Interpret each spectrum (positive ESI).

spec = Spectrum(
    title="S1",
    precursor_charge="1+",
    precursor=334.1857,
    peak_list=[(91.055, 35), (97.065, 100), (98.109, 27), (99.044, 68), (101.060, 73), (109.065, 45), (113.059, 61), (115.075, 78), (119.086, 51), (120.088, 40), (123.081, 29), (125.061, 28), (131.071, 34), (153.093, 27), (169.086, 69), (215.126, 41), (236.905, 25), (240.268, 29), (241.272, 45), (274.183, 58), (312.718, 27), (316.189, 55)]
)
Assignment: Ion formula probably C15H28NO7+. This spectrum alone may not be enough to confirm it. RT = 8.7 min.
Peak formulas, by exact mass: m/z 169.086 C9H13O3+ | m/z 131.071 C6H11O3+ | m/z 125.061 C7H9O2+ | m/z 123.081 C8H11O+ | m/z 119.086 C9H11+ | m/z 115.075 C6H11O2+ | m/z 113.059 C6H9O2+ | m/z 109.065 C7H9O+ | m/z 101.060 C5H9O2+ | m/z 99.044 C5H7O2+ | m/z 97.065 C6H9O+ | m/z 91.055 C7H7+

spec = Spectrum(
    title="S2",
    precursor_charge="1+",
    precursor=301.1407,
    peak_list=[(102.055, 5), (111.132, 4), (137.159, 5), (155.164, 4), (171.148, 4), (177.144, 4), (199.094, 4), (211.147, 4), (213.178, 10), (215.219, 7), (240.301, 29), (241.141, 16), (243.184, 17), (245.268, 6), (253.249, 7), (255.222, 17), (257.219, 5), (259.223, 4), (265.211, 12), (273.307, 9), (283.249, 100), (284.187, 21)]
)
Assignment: The ion is C16H22NaO4+. Another ion of the same compound would help confirm this. Some main peaks are unassigned, so the spectrum may be mixed. RT = 8.8 min

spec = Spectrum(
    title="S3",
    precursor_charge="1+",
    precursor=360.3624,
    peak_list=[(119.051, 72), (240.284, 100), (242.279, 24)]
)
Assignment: The ion is C25H46N+. A better scan would help confirm this. Some main peaks are unassigned, so the spectrum may be mixed. RT = 8.8 min

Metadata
Organism or sample type: Homo sapiens
Instrument: LTQ Orbitrap Velos
Extract: chloroform/methanol lipid phase (MPLEx)
Treatment: mock infection (no virus)
Method: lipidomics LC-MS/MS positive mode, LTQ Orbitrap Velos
Material: hepatocarcinoma cell line cells
Time: 8 h
Study: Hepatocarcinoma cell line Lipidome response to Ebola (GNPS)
